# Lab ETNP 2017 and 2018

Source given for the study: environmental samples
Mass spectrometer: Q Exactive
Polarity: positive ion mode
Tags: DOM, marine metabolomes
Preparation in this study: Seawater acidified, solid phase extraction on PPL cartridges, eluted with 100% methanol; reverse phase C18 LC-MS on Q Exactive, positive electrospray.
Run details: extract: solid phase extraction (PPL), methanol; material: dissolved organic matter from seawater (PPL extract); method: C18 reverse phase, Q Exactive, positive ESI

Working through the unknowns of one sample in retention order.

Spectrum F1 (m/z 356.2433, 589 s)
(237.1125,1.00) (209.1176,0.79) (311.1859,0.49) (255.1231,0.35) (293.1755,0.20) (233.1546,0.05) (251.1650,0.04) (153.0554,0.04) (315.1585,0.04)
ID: Ion C19H34NO5+, likely [M+NH4]+ of C19H30O5; structure open.
Peak formulas, by exact mass: 153.0554 C8H9O3+ | 209.1176 C12H17O3+ | 251.1650 C15H23O3+ | 255.1231 C13H19O5+ | 293.1755 C17H25O4+ (C2H9NO lost) | 311.1859 C17H27O5+ (C2H7N lost)

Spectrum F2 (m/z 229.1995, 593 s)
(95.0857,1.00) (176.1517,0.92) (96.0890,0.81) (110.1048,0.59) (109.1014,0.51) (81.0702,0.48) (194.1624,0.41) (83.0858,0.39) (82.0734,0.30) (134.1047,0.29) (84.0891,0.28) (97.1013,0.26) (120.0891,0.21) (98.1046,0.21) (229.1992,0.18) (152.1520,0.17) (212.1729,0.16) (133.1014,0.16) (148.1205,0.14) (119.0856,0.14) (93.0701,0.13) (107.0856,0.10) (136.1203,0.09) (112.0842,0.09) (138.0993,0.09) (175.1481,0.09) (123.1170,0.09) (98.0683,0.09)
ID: Composition C13H26NO2+; not identified further. What was isolated is the M+1 isotope of that ion.

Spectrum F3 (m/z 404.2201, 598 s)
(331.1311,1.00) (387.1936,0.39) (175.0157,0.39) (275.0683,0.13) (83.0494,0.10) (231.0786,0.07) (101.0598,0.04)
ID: Likely metal adduct ion.

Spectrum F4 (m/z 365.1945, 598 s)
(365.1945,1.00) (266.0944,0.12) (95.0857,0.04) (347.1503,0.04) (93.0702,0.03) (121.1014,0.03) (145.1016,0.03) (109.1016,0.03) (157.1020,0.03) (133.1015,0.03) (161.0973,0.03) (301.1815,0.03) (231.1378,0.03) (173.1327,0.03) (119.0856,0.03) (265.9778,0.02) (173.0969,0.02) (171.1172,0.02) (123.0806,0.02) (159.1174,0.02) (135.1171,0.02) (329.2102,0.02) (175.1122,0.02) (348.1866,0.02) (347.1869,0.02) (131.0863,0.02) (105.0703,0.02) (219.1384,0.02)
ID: Ion formula probably C20H29O6+. A better scan would help confirm this.
Peak formulas, by exact mass: 93.0702 C7H9+ | 95.0857 C7H11+ | 105.0703 C8H9+ | 109.1016 C8H13+ | 119.0856 C9H11+ | 121.1014 C9H13+ | 123.0806 C8H11O+ | 131.0863 C10H11+ | 133.1015 C10H13+ | 135.1171 C10H15+ | 145.1016 C11H13+ | 157.1020 C12H13+ | 159.1174 C12H15+ | 161.0973 C11H13O+ | 171.1172 C13H15+ | 173.0969 C12H13O+ | 173.1327 C13H17+ | 175.1122 C12H15O+ | 219.1384 C14H19O2+ | 231.1378 C15H19O2+ | 347.1869 C20H27O5+ (H2O lost) | 365.1945 C20H29O6+ (precursor)

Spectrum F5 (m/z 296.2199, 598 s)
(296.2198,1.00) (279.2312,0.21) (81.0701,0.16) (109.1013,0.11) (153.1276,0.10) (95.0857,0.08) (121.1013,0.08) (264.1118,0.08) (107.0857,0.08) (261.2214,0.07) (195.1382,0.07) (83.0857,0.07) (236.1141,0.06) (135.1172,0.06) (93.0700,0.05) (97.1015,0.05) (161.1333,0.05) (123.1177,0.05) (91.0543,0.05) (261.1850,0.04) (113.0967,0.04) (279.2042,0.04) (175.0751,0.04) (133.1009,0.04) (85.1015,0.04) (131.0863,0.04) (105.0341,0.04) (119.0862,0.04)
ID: Fragments with one fitting formula: 133.1009 C10H13+, 113.0967 C7H13O+, 97.1015 C7H13+, 95.0857 C7H11+, 93.0700 C7H9+, 91.0543 C7H7+, 85.1015 C6H13+, 83.0857 C6H11+, 81.0701 C6H9+. Possible markers: 91.0543 (benzyl or tropylium).

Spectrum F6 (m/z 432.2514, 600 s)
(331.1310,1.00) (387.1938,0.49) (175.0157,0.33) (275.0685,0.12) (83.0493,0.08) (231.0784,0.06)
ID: Mass differences fit C2H7N to 387.1938. Tentative formulas, best first: C21H39NO6P+ 0.61. The first would be C21H38NO6P as [M+H]+. Assuming C21H39NO6P+: fragment formulas: 387.1938 C19H32O6P+, 331.1310 C15H24O6P+, 275.0685 C11H16O6P+, 231.0784 C10H16O4P+, 175.0157 C6H8O4P+, 83.0493 C5H7O+.

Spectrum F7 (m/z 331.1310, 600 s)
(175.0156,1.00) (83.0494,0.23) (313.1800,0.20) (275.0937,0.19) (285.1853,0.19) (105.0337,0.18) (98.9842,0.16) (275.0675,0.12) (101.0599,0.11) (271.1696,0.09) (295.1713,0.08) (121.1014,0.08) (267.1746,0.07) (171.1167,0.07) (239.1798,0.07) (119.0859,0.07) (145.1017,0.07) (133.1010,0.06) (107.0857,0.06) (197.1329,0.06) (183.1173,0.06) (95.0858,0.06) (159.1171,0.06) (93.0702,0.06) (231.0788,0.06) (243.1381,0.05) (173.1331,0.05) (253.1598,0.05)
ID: Mass differences fit C4H8 to 275.0675. Fragments with one fitting formula: 173.1331 C13H17+, 171.1167 C13H15+, 159.1171 C12H15+, 145.1017 C11H13+, 133.1010 C10H13+, 121.1014 C9H13+, 119.0859 C9H11+, 107.0857 C8H11+, 101.0599 C5H9O2+, 95.0858 C7H11+, 93.0702 C7H9+, 83.0494 C5H7O+. Tentative formulas, best first: C15H24O6P+ 0.40.

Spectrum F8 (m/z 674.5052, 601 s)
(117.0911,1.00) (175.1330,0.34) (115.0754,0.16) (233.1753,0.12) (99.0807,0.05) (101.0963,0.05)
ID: [M+NH4]+ of C33H68O12, probably PPG (11), CC(O)COC(C)COC(C)COC(C)COC(C)COC(C)COC(C)COC(C)COC(C)COC(C)COC(C)CO. Likely class: Organooxygen compounds.
Structure candidates for C33H68O12 [M+NH4]+, most likely first: PPG (11), CC(O)COC(C)COC(C)COC(C)COC(C)COC(C)COC(C)COC(C)COC(C)COC(C)COC(C)CO (0.71) | other (0.29)
Peak formulas, by exact mass: 99.0807 C6H11O+ | 101.0963 C6H13O+ | 115.0754 C6H11O2+ | 117.0911 C6H13O2+ | 175.1330 C9H19O3+ | 233.1753 C12H25O4+

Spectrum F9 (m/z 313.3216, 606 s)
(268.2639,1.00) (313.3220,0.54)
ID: [M+H]+ of C19H40N2O; a weak lead is N-[3-(dimethylamino)propyl]tetradecanamide, CCCCCCCCCCCCCC(=O)NCCCN(C)C or something close to it. Likely class: Fatty Acyls.
Structure candidates for C19H40N2O [M+H]+, most likely first: N-[3-(dimethylamino)propyl]tetradecanamide, CCCCCCCCCCCCCC(=O)NCCCN(C)C (0.61) | other (0.39)
Peak formulas, by exact mass: 268.2639 C17H34NO+ (C2H7N lost) | 313.3220 C19H41N2O+ (precursor)

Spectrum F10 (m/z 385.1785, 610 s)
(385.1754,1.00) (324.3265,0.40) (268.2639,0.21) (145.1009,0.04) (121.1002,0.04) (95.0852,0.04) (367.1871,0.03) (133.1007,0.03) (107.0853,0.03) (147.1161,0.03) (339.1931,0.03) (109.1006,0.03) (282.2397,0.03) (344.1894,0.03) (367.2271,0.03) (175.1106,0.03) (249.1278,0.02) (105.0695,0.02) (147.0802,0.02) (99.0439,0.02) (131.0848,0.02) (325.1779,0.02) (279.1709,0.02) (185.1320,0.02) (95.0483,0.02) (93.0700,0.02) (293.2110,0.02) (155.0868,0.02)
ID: Fragments with one fitting formula: 147.0802 C10H11O+, 145.1009 C11H13+, 107.0853 C8H11+, 105.0695 C8H9+, 99.0439 C5H7O2+, 95.0852 C7H11+.

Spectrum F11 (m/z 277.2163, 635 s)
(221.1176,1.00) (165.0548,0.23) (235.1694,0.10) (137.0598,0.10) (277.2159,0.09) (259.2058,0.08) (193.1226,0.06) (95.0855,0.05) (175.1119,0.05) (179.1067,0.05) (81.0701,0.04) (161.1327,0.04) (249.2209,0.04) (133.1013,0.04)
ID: Composition C18H29O2+; not identified further. Possibly formed in the source. Some main peaks are unassigned, so the spectrum may be mixed.

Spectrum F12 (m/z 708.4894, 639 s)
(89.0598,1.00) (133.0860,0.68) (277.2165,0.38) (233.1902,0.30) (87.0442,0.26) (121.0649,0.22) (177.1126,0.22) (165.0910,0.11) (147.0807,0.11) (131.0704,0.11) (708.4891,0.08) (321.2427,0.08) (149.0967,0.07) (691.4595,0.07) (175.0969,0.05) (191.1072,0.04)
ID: [M+NH4]+ of C36H66O12; best candidate, uncertain: Octoxynol-11, CC(C)(C)CC(C)(C)c1ccc(OCCOCCOCCOCCOCCOCCOCCOCCOCCOCCOCCO)cc1.
Structure candidates for C36H66O12 [M+NH4]+, most likely first: Octoxynol-11, CC(C)(C)CC(C)(C)c1ccc(OCCOCCOCCOCCOCCOCCOCCOCCOCCOCCOCCO)cc1 (0.58) | CCCCCCCCc1ccc(OCCOCCOCCOCCOCCOCCOCCOCCOCCOCCOCCO)cc1 (0.08) | other (0.34)
Peak formulas, by exact mass: 87.0442 C4H7O2+ | 89.0598 C4H9O2+ | 121.0649 C8H9O+ | 131.0704 C6H11O3+ | 133.0860 C6H13O3+ | 147.0807 C10H11O+ | 149.0967 C10H13O+ | 165.0910 C10H13O2+ | 175.0969 C8H15O4+ | 177.1126 C8H17O4+ | 191.1072 C12H15O2+ | 233.1902 C16H25O+ | 277.2165 C18H29O2+ | 321.2427 C20H33O3+ | 708.4891 C36H70NO12+ (precursor)

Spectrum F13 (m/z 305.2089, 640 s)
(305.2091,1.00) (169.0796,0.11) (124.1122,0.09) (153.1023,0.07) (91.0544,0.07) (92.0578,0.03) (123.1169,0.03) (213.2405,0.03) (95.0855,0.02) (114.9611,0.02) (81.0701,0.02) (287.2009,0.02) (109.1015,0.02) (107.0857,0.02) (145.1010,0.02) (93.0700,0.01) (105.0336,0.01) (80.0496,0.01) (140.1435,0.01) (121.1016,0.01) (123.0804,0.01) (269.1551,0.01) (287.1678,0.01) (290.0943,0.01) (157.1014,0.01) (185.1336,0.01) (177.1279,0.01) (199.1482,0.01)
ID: Composition C17H30NaO3+; not identified further. Another ion of the same compound would help confirm this.

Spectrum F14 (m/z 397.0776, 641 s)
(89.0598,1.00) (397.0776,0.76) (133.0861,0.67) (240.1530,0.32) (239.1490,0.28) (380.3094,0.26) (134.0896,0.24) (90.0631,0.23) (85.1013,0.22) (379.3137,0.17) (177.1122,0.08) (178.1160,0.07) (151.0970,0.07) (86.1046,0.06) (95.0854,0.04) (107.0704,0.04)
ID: Fragments with one fitting formula: 151.0970 C6H15O4+, 133.0861 C6H13O3+, 89.0598 C4H9O2+, 85.1013 C6H13+. Possible markers: 133.0861 (polyethylene glycol unit), 89.0598 (polyethylene glycol unit).

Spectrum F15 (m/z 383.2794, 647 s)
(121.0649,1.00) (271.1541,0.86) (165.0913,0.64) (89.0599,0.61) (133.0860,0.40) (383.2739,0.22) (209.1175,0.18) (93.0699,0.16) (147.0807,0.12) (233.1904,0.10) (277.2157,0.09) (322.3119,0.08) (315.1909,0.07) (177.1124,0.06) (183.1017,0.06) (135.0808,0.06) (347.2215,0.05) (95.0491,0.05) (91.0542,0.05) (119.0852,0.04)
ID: [M+H]+ of C22H38O5, probably Triton X-45(n=4), CC(C)(C)CC(C)(C)c1ccc(OCCOCCOCCOCCO)cc1. Likely class: Benzene and substituted derivatives.
Structure candidates for C22H38O5 [M+H]+, most likely first: Triton X-45(n=4), CC(C)(C)CC(C)(C)c1ccc(OCCOCCOCCOCCO)cc1 (0.75) | other (0.25)
Peak formulas, by exact mass: 91.0542 C7H7+ | 93.0699 C7H9+ | 95.0491 C6H7O+ | 119.0852 C9H11+ | 121.0649 C8H9O+ | 135.0808 C9H11O+ | 147.0807 C10H11O+ | 165.0913 C10H13O2+ | 183.1017 C10H15O3+ | 209.1175 C12H17O3+ | 233.1904 C16H25O+ (*CCOc1ccc(C(C)(C)CC(C)(C)C)cc1) | 271.1541 C14H23O5+ (*c1ccc(OCCOCCOCCOCCO)cc1) | 277.2157 C18H29O2+ (*CCOCCOc1ccc(C(C)(C)CC(C)(C)C)cc1)

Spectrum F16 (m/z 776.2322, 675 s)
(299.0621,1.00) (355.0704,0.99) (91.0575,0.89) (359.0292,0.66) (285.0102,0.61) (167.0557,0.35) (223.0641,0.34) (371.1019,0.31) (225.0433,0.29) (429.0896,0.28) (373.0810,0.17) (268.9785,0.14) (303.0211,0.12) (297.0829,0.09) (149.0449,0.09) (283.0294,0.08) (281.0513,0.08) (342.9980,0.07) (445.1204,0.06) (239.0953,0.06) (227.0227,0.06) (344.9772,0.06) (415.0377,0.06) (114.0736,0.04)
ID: Likely siloxane background ion.

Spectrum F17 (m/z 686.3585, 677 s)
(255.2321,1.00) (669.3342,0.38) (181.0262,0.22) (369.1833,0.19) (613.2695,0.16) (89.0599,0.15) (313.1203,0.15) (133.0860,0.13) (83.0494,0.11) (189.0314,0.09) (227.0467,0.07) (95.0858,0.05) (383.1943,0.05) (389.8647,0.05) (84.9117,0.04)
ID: Ion C34H58NO9P2+, likely [M+NH4]+ of C34H54O9P2; structure open. A better scan would help confirm this.
Peak formulas, by exact mass: 83.0494 C5H7O+ | 95.0858 C7H11+ | 181.0262 C5H10O5P+ | 189.0314 C7H10O4P+ | 227.0467 C10H12O4P+ | 255.2321 C16H31O2+ | 313.1203 C15H22O5P+ | 369.1833 C19H30O5P+ | 613.2695 C30H47O9P2+ (C4H11N lost) | 669.3342 C34H55O9P2+ (NH3 lost)

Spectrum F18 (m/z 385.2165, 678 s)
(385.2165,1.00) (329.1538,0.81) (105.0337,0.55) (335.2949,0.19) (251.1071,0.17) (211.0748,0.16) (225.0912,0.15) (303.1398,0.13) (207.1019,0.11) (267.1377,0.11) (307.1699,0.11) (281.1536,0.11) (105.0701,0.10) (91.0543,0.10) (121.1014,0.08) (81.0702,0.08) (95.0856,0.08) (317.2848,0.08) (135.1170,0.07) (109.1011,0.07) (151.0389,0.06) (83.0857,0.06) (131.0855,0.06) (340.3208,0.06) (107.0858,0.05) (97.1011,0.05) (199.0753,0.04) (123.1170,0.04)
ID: Mass differences fit C4H8 to 329.1538, C6H6 to 307.1699. Fragments with one fitting formula: 135.1170 C10H15+, 131.0855 C10H11+, 121.1014 C9H13+, 109.1011 C8H13+, 107.0858 C8H11+, 105.0701 C8H9+, 97.1011 C7H13+, 95.0856 C7H11+, 91.0543 C7H7+, 83.0857 C6H11+, 81.0702 C6H9+. Tentative formulas, best first: C27H29O2+ 0.37.

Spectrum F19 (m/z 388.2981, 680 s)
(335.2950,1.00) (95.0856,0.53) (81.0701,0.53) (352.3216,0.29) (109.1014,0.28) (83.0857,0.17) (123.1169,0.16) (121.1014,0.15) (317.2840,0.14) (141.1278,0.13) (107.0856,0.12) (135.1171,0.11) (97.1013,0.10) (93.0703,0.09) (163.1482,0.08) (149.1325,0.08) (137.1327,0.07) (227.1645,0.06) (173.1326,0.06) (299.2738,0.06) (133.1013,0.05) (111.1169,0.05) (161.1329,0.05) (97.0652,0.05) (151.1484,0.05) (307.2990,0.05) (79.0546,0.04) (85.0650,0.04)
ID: Mass differences fit HCl to 352.3216. Fragments with one fitting formula: 173.1326 C13H17+, 163.1482 C12H19+, 161.1329 C12H17+, 149.1325 C11H17+, 141.1278 C9H17O+, 137.1327 C10H17+, 135.1171 C10H15+, 133.1013 C10H13+, 123.1169 C9H15+, 121.1014 C9H13+, 111.1169 C8H15+, 109.1014 C8H13+, 107.0856 C8H11+, 97.1013 C7H13+, 97.0652 C6H9O+, 95.0856 C7H11+, 93.0703 C7H9+, 83.0857 C6H11+, 81.0701 C6H9+.
